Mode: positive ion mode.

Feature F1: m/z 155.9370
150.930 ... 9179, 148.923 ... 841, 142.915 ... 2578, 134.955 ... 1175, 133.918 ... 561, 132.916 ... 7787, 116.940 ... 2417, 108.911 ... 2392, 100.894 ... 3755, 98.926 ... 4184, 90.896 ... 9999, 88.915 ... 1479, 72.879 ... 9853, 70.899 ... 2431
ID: Likely inorganic or metal-containing ion. Confidence 0.80. Retention time: 9.6 min.

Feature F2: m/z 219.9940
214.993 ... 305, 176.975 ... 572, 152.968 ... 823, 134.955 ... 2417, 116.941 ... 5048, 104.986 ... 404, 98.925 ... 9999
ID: Likely inorganic or metal-containing ion. Confidence 0.80. Retention time: 1.8 min.

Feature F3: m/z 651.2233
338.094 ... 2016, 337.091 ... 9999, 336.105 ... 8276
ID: Candidate ion formulas, none certain: C38H35O10+ (100% of fragment height). Retention time: 4.7 min.

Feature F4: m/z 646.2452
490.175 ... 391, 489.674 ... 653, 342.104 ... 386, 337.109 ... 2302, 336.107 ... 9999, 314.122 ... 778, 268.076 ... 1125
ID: Candidate ion formulas, none certain: C39H36NO8+ (76% of fragment height). Retention time: 4.4 min.

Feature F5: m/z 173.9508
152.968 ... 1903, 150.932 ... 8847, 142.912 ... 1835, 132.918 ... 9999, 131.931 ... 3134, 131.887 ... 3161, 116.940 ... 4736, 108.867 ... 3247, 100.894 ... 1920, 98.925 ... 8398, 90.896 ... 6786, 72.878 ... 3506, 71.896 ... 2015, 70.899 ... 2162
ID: Likely inorganic or metal-containing ion. Confidence 0.80. Retention time: 9.8 min.

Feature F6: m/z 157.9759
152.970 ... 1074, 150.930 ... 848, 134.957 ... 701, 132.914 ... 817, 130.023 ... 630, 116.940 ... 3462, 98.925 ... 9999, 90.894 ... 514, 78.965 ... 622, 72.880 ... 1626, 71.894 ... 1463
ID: Likely inorganic or metal-containing ion. Confidence 0.80. Retention time: 3.6 min.

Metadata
Mass spectrometer: impact HD
Sample: run type: pooled QC
Data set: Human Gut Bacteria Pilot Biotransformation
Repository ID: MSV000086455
